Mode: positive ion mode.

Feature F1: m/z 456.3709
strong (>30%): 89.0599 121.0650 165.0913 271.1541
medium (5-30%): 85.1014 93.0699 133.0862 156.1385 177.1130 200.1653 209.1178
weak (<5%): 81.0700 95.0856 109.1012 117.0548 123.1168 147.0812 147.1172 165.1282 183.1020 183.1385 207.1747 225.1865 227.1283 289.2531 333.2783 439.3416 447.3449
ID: Small ions: 165.0913 C10H13O2+, 156.1385 C9H18NO+, 133.0862 C6H13O3+, 121.0650 C8H9O+, 93.0699 C7H9+, 89.0599 C4H9O2+, 85.1014 C6H13+. Commonly read as 133.0862 (polyethylene glycol unit), 89.0599 (polyethylene glycol unit), though other structures fit. Formula: undetermined. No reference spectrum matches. RT 668 s.

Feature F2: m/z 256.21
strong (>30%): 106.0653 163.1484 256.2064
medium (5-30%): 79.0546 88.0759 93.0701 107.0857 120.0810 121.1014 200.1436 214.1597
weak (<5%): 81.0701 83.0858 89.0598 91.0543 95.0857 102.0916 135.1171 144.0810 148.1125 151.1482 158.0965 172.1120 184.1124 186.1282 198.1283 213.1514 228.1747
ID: Formula: undetermined. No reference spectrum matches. RT 669 s.

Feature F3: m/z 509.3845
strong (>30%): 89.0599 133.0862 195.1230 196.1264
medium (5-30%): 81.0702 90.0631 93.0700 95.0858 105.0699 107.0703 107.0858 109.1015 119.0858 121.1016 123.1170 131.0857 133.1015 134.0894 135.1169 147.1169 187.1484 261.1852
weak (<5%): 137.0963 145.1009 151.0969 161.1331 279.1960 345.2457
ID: Small ions: 147.1169 C11H15+, 135.1169 C10H15+, 133.1015 C10H13+, 133.0862 C6H13O3+, 131.0857 C10H11+, 123.1170 C9H15+, 121.1016 C9H13+, 119.0858 C9H11+, 109.1015 C8H13+, 107.0858 C8H11+, 107.0703 C4H11O3+, 105.0699 C8H9+, 95.0858 C7H11+, 93.0700 C7H9+, 89.0599 C4H9O2+, 81.0702 C6H9+. Commonly read as 133.0862 (polyethylene glycol unit), 89.0599 (polyethylene glycol unit), though other structures fit. Formula: undetermined. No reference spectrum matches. RT 672 s.

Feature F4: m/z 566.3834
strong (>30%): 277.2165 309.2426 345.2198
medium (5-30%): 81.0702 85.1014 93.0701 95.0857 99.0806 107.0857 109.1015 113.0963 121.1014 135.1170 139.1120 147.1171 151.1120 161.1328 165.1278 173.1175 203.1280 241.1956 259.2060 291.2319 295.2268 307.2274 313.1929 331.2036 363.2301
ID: Small ions: 173.1175 C9H17O3+, 165.1278 C11H17O+, 161.1328 C12H17+, 151.1120 C10H15O+, 147.1171 C11H15+, 139.1120 C9H15O+, 135.1170 C10H15+, 121.1014 C9H13+, 113.0963 C7H13O+, 109.1015 C8H13+, 107.0857 C8H11+, 99.0806 C6H11O+, 95.0857 C7H11+, 93.0701 C7H9+, 85.1014 C6H13+, 81.0702 C6H9+. Formula: undetermined. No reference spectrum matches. RT 674 s.

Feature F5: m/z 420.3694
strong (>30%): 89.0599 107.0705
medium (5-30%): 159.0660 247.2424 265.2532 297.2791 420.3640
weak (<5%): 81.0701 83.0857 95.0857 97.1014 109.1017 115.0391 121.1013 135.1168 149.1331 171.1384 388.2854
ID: Small ions: 107.0705 C4H11O3+, 89.0599 C4H9O2+. Commonly read as 89.0599 (polyethylene glycol unit), though other structures fit. Formula: undetermined. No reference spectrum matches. RT 674 s.

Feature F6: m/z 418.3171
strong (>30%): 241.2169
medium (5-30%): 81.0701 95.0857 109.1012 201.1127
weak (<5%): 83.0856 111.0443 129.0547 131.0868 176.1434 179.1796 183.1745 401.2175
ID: Small ions: 109.1012 C8H13+, 95.0857 C7H11+, 81.0701 C6H9+. Formula: undetermined. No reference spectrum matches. RT 677 s.

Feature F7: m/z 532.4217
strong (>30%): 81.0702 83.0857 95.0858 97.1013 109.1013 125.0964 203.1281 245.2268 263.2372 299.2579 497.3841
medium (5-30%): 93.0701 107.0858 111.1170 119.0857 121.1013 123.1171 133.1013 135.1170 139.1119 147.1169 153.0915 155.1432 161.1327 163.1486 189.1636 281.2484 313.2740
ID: Small ions: 163.1486 C12H19+, 161.1327 C12H17+, 155.1432 C10H19O+, 153.0915 C9H13O2+, 147.1169 C11H15+, 139.1119 C9H15O+, 135.1170 C10H15+, 133.1013 C10H13+, 125.0964 C8H13O+, 123.1171 C9H15+, 121.1013 C9H13+, 119.0857 C9H11+, 111.1170 C8H15+, 109.1013 C8H13+, 107.0858 C8H11+, 97.1013 C7H13+, 95.0858 C7H11+, 93.0701 C7H9+, 83.0857 C6H11+, 81.0702 C6H9+. Formula: undetermined. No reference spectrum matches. RT 678 s.

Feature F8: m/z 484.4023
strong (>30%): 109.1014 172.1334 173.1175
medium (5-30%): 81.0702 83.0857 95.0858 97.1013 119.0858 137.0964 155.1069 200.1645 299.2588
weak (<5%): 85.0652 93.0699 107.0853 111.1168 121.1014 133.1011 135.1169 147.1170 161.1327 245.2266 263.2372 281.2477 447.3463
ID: Small ions: 173.1175 C9H17O3+, 172.1334 C9H18NO2+, 155.1069 C9H15O2+, 137.0964 C9H13O+, 119.0858 C9H11+, 109.1014 C8H13+, 97.1013 C7H13+, 95.0858 C7H11+, 83.0857 C6H11+, 81.0702 C6H9+. Formula: undetermined. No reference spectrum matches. RT 687 s.

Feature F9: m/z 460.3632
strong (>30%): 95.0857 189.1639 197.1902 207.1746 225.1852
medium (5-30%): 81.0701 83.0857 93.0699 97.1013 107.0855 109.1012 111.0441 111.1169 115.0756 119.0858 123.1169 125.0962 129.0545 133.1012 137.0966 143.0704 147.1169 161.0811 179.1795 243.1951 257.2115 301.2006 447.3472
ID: Small ions: 161.0811 C7H13O4+, 147.1169 C11H15+, 143.0704 C7H11O3+, 137.0966 C9H13O+, 133.1012 C10H13+, 129.0545 C6H9O3+, 125.0962 C8H13O+, 123.1169 C9H15+, 119.0858 C9H11+, 115.0756 C6H11O2+, 111.1169 C8H15+, 111.0441 C6H7O2+, 109.1012 C8H13+, 107.0855 C8H11+, 97.1013 C7H13+, 95.0857 C7H11+, 93.0699 C7H9+, 83.0857 C6H11+, 81.0701 C6H9+. Formula: undetermined. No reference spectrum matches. RT 691 s.

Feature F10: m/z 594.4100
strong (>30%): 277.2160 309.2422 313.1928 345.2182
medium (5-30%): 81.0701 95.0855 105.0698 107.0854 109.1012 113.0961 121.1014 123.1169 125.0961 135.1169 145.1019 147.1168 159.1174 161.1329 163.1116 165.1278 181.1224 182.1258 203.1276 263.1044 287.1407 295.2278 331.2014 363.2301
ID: Small ions: 165.1278 C11H17O+, 163.1116 C11H15O+, 161.1329 C12H17+, 159.1174 C12H15+, 147.1168 C11H15+, 145.1019 C11H13+, 135.1169 C10H15+, 125.0961 C8H13O+, 123.1169 C9H15+, 121.1014 C9H13+, 113.0961 C7H13O+, 109.1012 C8H13+, 107.0854 C8H11+, 105.0698 C8H9+, 95.0855 C7H11+, 81.0701 C6H9+. Formula: undetermined. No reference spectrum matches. RT 692 s.

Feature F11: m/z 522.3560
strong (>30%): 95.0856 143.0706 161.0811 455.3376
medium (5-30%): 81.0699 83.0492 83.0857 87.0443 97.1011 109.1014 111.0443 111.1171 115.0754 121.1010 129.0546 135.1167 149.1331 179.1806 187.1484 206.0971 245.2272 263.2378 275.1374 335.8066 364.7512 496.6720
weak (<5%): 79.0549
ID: Small ions: 161.0811 C7H13O4+, 149.1331 C11H17+, 143.0706 C7H11O3+, 135.1167 C10H15+, 129.0546 C6H9O3+, 121.1010 C9H13+, 115.0754 C6H11O2+, 111.1171 C8H15+, 111.0443 C6H7O2+, 109.1014 C8H13+, 97.1011 C7H13+, 95.0856 C7H11+, 87.0443 C4H7O2+, 83.0857 C6H11+, 83.0492 C5H7O+, 81.0699 C6H9+. Formula: undetermined. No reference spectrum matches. RT 693 s.

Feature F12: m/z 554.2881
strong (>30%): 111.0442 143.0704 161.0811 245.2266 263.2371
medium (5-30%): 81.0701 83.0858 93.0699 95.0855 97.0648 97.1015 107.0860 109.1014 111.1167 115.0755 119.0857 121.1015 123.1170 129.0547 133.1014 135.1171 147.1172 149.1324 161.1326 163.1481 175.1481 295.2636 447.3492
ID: Small ions: 163.1481 C12H19+, 161.1326 C12H17+, 161.0811 C7H13O4+, 149.1324 C11H17+, 147.1172 C11H15+, 143.0704 C7H11O3+, 135.1171 C10H15+, 133.1014 C10H13+, 129.0547 C6H9O3+, 123.1170 C9H15+, 121.1015 C9H13+, 119.0857 C9H11+, 115.0755 C6H11O2+, 111.1167 C8H15+, 111.0442 C6H7O2+, 109.1014 C8H13+, 107.0860 C8H11+, 97.1015 C7H13+, 97.0648 C6H9O+, 95.0855 C7H11+, 93.0699 C7H9+, 83.0858 C6H11+, 81.0701 C6H9+. Formula: undetermined. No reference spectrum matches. RT 696 s.

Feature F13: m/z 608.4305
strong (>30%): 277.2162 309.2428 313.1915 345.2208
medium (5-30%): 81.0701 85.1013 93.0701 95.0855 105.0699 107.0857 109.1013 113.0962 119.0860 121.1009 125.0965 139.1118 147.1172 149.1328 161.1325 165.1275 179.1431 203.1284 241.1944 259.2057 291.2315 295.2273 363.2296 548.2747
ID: Small ions: 165.1275 C11H17O+, 161.1325 C12H17+, 149.1328 C11H17+, 147.1172 C11H15+, 139.1118 C9H15O+, 125.0965 C8H13O+, 121.1009 C9H13+, 119.0860 C9H11+, 113.0962 C7H13O+, 109.1013 C8H13+, 107.0857 C8H11+, 105.0699 C8H9+, 95.0855 C7H11+, 93.0701 C7H9+, 85.1013 C6H13+, 81.0701 C6H9+. Formula: undetermined. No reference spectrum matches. RT 702 s.

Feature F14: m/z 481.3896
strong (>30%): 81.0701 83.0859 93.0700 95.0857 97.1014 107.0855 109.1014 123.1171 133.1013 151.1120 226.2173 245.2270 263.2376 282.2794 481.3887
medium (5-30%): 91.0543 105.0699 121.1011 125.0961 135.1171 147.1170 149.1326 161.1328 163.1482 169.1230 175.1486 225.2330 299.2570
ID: Small ions: 169.1230 C10H17O2+, 163.1482 C12H19+, 161.1328 C12H17+, 151.1120 C10H15O+, 149.1326 C11H17+, 147.1170 C11H15+, 135.1171 C10H15+, 133.1013 C10H13+, 125.0961 C8H13O+, 123.1171 C9H15+, 121.1011 C9H13+, 109.1014 C8H13+, 107.0855 C8H11+, 105.0699 C8H9+, 97.1014 C7H13+, 95.0857 C7H11+, 93.0700 C7H9+, 91.0543 C7H7+, 83.0859 C6H11+, 81.0701 C6H9+. Commonly read as 91.0543 (benzyl or tropylium), though other structures fit. Formula: undetermined. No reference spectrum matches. RT 717 s.

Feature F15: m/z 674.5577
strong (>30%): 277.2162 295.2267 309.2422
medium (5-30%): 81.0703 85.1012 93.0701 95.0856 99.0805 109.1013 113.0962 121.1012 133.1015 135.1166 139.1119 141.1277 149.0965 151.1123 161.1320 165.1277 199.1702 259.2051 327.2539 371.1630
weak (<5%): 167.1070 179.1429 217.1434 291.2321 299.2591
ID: Small ions: 165.1277 C11H17O+, 151.1123 C10H15O+, 149.0965 C10H13O+, 141.1277 C9H17O+, 139.1119 C9H15O+, 135.1166 C10H15+, 133.1015 C10H13+, 121.1012 C9H13+, 113.0962 C7H13O+, 109.1013 C8H13+, 99.0805 C6H11O+, 95.0856 C7H11+, 93.0701 C7H9+, 85.1012 C6H13+, 81.0703 C6H9+. Formula: undetermined. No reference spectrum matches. RT 726 s.

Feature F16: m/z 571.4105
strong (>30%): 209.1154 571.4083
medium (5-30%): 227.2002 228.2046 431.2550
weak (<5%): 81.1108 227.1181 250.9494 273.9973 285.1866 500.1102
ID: Formula: undetermined. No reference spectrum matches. RT 730 s.

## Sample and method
Source given for the study: environmental samples
Acquired on: Q Exactive
Extract: solid-phase extraction (PPL)
Setting: coral reef, Moorea
Material: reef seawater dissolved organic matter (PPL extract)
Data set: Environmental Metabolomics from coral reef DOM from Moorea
